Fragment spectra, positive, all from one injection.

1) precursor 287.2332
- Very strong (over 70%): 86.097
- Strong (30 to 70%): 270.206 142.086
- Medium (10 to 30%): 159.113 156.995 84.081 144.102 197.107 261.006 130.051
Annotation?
C15H31N2O3+; most likely C15H30N2O3 as [M+H]+. No structure assigned. Estimated probability 0.81. RT 1.0 min.
Peak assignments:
  84.081 = C5H10N+
  86.097 = C5H12N+
  142.086 = C7H12NO2+
  144.102 = C7H14NO2+
  159.113 = C7H15N2O2+
  270.206 = C15H28NO3+

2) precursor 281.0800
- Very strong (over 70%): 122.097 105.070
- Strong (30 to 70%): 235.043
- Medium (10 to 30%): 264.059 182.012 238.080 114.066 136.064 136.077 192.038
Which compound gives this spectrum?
Fragments with one fitting formula: 122.097 C8H12N+, 114.066 C4H8N3O+, 105.070 C8H9+. No confident formula. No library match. RT 0.7 min.

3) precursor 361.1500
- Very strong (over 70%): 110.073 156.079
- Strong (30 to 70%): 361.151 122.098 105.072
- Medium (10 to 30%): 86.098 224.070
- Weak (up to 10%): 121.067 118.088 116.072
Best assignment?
Ion formula probably C17H21N4O5+. A better scan would help confirm this. Estimated probability 0.75. RT 0.7 min.
Peak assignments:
  224.070 = C14H10NO2+
  361.151 = C17H21N4O5+ precursor

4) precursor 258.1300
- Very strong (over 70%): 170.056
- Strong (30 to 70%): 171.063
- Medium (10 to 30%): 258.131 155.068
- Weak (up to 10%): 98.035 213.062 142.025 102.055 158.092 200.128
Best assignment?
Fragments with one fitting formula: 102.055 C4H8NO2+. No confident formula. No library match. RT 0.7 min.

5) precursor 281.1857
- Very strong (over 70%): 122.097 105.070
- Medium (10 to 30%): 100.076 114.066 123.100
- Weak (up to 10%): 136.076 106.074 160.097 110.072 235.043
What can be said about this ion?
Ion formula probably C15H25N2O3+. Estimated probability 0.53. RT 0.6 min.
Peak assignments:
  100.076 = C5H10NO+
  105.070 = C8H9+
  122.097 = C8H12N+
  136.076 = C8H10NO+

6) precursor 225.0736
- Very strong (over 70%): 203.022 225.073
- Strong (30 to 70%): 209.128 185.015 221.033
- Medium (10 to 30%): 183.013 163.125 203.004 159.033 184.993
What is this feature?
No confident formula. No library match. RT 0.8 min.

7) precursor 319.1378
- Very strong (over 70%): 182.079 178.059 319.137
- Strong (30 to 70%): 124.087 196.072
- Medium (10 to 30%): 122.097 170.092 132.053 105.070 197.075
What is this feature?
C13H20N4NaO4+; most likely C13H20N4O4 as [M+Na]+. No structure assigned. This ion alone may not settle the call. Estimated probability 0.87. RT 0.7 min.
Peak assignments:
  105.070 = C8H9+
  122.097 = C8H12N+
  124.087 = C6H10N3+
  132.053 = C5H7N3Na+
  170.092 = C7H12N3O2+
  178.059 = C6H9N3NaO2+
  182.079 = C7H13NNaO3+
  196.072 = C8H10N3O3+
  319.137 = C13H20N4NaO4+ precursor

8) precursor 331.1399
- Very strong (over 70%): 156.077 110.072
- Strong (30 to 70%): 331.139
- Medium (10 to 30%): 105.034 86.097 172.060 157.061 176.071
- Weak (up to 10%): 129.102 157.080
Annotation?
Tentatively O=C(Cc1ccccc1)NCC(=O)NC(Cc1cnc[nH]1)C(=O)O or a related isomer (C16H18N4O4, [M+H]+). Estimated probability 0.51. RT 0.9 min.
Chance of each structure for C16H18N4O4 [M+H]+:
  O=C(Cc1ccccc1)NCC(=O)NC(Cc1cnc[nH]1)C(=O)O 0.19
  O=C(CCNC(=O)c1ccccc1)NC(Cc1cnc[nH]1)C(=O)O 0.04
  something else 0.77
Peak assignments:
  86.097 = C5H12N+
  105.034 = C7H5O+
  110.072 = C5H8N3+
  129.102 = C6H13N2O+
  156.077 = C6H10N3O2+
  157.061 = C6H9N2O3+
  172.060 = C7H10NO4+
  176.071 = C10H10NO2+
  331.139 = C16H19N4O4+ precursor

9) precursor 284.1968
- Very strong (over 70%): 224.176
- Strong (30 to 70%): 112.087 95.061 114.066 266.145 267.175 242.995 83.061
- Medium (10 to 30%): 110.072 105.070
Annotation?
Mass differences fit C2H4O2 to 224.176. Fragments with one fitting formula: 114.066 C4H8N3O+, 112.087 C5H10N3+, 110.072 C5H8N3+, 105.070 C8H9+, 95.061 C5H7N2+, 83.061 C4H7N2+. Often a marker: 110.072 (histidine immonium); isomers are possible. Formula candidates: C14H26N3O3+ 0.22. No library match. RT 0.9 min.

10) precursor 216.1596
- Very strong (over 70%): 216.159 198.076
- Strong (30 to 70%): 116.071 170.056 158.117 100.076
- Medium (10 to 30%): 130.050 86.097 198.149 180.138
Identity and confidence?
Ion formula probably C11H22NO3+. Estimated probability 0.84. RT 0.6 min.
Peak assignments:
  86.097 = C5H12N+
  100.076 = C5H10NO+
  116.071 = C5H10NO2+
  130.050 = C5H8NO3+
  158.117 = C8H16NO2+
  180.138 = C11H18NO+
  198.149 = C11H20NO2+
  216.159 = C11H22NO3+ precursor

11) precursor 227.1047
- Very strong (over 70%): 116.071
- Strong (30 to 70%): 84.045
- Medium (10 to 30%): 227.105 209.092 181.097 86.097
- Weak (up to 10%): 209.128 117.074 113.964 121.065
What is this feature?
Fragments with one fitting formula: 116.071 C5H10NO2+, 86.097 C5H12N+, 84.045 C4H6NO+. Often a marker: 86.097 (leucine or isoleucine immonium), 84.045 (glutamate or glutamine fragment); isomers are possible. No confident formula. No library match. RT 0.6 min.

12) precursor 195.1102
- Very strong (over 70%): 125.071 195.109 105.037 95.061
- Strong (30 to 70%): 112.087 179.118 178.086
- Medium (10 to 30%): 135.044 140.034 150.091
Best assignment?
The ion is C8H16N2NaO2+. This ion alone may not settle the call. RT 0.5 min.

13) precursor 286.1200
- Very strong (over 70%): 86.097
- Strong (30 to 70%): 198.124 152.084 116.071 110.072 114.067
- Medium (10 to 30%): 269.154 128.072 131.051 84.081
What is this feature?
Fragments with one fitting formula: 116.071 C5H10NO2+, 114.067 C4H8N3O+, 110.072 C5H8N3+, 86.097 C5H12N+, 84.081 C5H10N+. Often a marker: 110.072 (histidine immonium), 86.097 (leucine or isoleucine immonium), 84.081 (lysine or pipecolate immonium); isomers are possible. No confident formula. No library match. RT 0.6 min.

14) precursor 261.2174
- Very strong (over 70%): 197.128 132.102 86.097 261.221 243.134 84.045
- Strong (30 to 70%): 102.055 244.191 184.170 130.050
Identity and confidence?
Mass differences fit NH3 to 244.191. Fragments with one fitting formula: 132.102 C6H14NO2+, 102.055 C4H8NO2+, 86.097 C5H12N+. Often a marker: 86.097 (leucine or isoleucine immonium); isomers are possible. No confident formula. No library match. RT 0.6 min.

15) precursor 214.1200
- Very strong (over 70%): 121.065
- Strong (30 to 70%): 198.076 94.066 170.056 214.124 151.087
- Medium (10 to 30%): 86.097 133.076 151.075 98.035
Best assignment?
Fragments with one fitting formula: 170.056 C6H8N3O3+, 151.087 C8H11N2O+, 121.065 C8H9O+, 98.035 C3H4N3O+, 94.066 C6H8N+, 86.097 C5H12N+. Often a marker: 86.097 (leucine or isoleucine immonium); isomers are possible. No confident formula. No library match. RT 0.7 min.

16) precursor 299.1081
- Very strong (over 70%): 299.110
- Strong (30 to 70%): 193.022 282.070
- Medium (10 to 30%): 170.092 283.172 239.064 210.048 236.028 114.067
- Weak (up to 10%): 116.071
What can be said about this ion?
Fragments with one fitting formula: 170.092 C7H12N3O2+, 116.071 C5H10NO2+, 114.067 C4H8N3O+. No confident formula. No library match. RT 1.2 min.

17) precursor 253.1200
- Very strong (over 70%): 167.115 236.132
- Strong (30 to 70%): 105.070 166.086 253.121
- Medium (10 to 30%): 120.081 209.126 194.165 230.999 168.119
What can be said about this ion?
Fragments with one fitting formula: 120.081 C8H10N+, 105.070 C8H9+. Often a marker: 120.081 (phenylalanine immonium); isomers are possible. No confident formula. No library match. RT 0.7 min.

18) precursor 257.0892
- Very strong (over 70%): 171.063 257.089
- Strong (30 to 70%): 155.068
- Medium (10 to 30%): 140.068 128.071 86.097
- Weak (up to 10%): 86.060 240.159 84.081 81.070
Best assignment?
Fragments with one fitting formula: 128.071 C6H10NO2+, 86.097 C5H12N+, 86.060 C4H8NO+. No confident formula. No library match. RT 1.0 min.

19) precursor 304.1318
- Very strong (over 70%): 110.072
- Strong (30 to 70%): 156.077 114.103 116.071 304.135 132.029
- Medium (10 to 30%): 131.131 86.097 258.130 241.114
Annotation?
Fragments with one fitting formula: 156.077 C6H10N3O2+, 116.071 C5H10NO2+, 114.103 C5H12N3+, 110.072 C5H8N3+, 86.097 C5H12N+. Often a marker: 110.072 (histidine immonium), 86.097 (leucine or isoleucine immonium); isomers are possible. No confident formula. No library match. RT 1.1 min.

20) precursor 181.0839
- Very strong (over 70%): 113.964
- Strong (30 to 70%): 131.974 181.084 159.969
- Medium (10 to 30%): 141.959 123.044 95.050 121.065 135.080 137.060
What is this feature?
Ion formula probably C8H14NaO3+. The call may need more than this one scan. Much of the strong signal is not assigned to this ion. RT 1.2 min.

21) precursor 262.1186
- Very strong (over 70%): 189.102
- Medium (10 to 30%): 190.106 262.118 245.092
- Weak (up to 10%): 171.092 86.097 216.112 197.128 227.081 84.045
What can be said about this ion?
C13H16N3O3+; most likely C13H15N3O3 as [M+H]+. No structure assigned. Estimated probability 0.90. RT 0.6 min.
Peak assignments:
  171.092 = C11H11N2+
  189.102 = C11H13N2O+
  245.092 = C13H13N2O3+
  262.118 = C13H16N3O3+ precursor

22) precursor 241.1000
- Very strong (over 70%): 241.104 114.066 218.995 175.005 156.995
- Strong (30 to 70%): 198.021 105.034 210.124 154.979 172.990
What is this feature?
No confident formula. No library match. RT 0.7 min.

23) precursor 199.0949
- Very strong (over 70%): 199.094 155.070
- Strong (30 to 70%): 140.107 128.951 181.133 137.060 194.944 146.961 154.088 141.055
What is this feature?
Fragments with one fitting formula: 141.055 C7H9O3+. No confident formula. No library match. RT 0.7 min.

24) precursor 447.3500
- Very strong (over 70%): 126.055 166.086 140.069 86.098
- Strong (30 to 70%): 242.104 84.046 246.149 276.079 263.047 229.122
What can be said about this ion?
Fragments with one fitting formula: 126.055 C6H8NO2+. No confident formula. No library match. RT 0.5 min.

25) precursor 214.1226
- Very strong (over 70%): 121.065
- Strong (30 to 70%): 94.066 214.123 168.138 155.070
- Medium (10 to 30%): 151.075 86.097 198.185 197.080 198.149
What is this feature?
C14H16NO+; most likely C14H15NO as [M+H]+. No structure assigned. RT 1.0 min.

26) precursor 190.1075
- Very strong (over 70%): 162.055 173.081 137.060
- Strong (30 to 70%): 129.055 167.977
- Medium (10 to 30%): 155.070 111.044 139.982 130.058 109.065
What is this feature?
C8H16NO4+; most likely C8H12O4 as [M+NH4]+. No structure assigned. Estimated probability 0.88. RT 1.1 min.
Peak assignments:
  109.065 = C7H9O+
  111.044 = C6H7O2+
  129.055 = C6H9O3+
  137.060 = C8H9O2+
  155.070 = C8H11O3+
  173.081 = C8H13O4+

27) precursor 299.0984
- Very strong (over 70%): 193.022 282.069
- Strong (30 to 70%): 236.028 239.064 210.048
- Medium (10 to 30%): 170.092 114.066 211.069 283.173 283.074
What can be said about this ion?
Fragments with one fitting formula: 170.092 C7H12N3O2+, 114.066 C4H8N3O+. No confident formula. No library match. RT 1.2 min.

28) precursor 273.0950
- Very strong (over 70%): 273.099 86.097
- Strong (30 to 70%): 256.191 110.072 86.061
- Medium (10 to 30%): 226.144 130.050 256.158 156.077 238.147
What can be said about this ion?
Fragments with one fitting formula: 156.077 C6H10N3O2+, 130.050 C5H8NO3+, 110.072 C5H8N3+, 86.097 C5H12N+, 86.061 C4H8NO+. Often a marker: 110.072 (histidine immonium), 86.097 (leucine or isoleucine immonium); isomers are possible. No confident formula. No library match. RT 0.7 min.

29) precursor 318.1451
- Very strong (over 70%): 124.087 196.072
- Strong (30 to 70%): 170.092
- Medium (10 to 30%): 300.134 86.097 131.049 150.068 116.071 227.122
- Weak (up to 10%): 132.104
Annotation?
Ion formula probably C16H20N3O4+. The call may need more than this one scan. Estimated probability 0.68. RT 0.8 min.
Peak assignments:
  86.097 = C5H12N+
  116.071 = C5H10NO2+
  124.087 = C6H10N3+
  131.049 = C9H7O+
  150.068 = C9H10O2+•
  170.092 = C7H12N3O2+
  196.072 = C8H10N3O3+
  300.134 = C16H18N3O3+

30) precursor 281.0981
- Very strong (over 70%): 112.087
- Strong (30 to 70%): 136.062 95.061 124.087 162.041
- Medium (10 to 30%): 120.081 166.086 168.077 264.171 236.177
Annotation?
Fragments with one fitting formula: 168.077 C7H10N3O2+, 136.062 C5H6N5+, 124.087 C6H10N3+, 112.087 C5H10N3+. Often a marker: 136.062 (protonated adenine); isomers are possible. No confident formula. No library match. RT 1.0 min.

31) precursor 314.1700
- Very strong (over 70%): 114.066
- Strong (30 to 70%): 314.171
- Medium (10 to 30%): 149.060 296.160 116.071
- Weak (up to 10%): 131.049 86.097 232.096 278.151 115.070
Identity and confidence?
Mass differences fit H2O to 296.160. Formula candidates: C14H24N3O5+ 0.74. The first would be C14H23N3O5 as [M+H]+. Assuming C14H24N3O5+: fragments: 296.160 C14H22N3O4+, 278.151 C14H20N3O3+, 232.096 C13H14NO3+, 149.060 C9H9O2+, 131.049 C9H7O+, 114.066 C4H8N3O+, 86.097 C5H12N+. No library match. RT 1.1 min.

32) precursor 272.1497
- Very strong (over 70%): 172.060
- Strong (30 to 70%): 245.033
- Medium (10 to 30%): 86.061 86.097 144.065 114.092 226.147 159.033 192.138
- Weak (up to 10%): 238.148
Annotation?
Fragments with one fitting formula: 144.065 C6H10NO3+, 114.092 C6H12NO+, 86.097 C5H12N+, 86.061 C4H8NO+. Often a marker: 86.097 (leucine or isoleucine immonium); isomers are possible. No confident formula. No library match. RT 0.9 min.

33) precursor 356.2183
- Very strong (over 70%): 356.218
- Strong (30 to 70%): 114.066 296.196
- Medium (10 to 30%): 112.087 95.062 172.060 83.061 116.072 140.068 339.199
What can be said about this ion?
Fragments with one fitting formula: 114.066 C4H8N3O+, 112.087 C5H10N3+, 83.061 C4H7N2+. Formula candidates: C17H30N3O5+ 0.15. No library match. RT 1.1 min.

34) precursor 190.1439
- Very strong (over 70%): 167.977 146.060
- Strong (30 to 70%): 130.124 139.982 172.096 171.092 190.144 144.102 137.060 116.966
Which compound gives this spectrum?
Ion formula probably C9H20NO3+. Much of the strong signal is not assigned to this ion. RT 0.7 min.

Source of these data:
Species named by the depositors: Homo sapiens
Mass spectrometer: Q Exactive
Preparation in this study: Soil swab extracts analysed by LC-MS/MS on a Q Exactive; injection blanks and an extraction blank included.
Time: 18 days since placement
Treatment: corpse decomposition
Health: post rupture
Material: soil beneath corpse left hip
Setting: pine forest
Project: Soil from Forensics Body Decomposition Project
